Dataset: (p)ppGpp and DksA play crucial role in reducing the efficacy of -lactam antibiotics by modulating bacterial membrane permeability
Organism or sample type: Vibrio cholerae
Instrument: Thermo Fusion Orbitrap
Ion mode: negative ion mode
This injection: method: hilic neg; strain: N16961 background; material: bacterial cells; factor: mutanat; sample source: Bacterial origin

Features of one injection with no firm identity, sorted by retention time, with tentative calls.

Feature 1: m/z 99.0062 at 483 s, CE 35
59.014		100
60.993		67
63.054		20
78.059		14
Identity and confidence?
Probably not a sample metabolite as such: salt cluster ion, C2H4O3Na-. This scan alone may not settle the call. (p = 0.95) The spectrum may be mixed.

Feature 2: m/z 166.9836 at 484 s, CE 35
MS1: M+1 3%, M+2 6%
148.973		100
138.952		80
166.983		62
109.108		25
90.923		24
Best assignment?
Reads as inorganic or metal-containing ion. (p = 0.65)

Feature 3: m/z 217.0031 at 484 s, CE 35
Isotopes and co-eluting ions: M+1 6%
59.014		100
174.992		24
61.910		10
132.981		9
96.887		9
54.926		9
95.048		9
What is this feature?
Losses from the precursor: C2H2O to 174.992. No formula scored well. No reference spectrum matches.
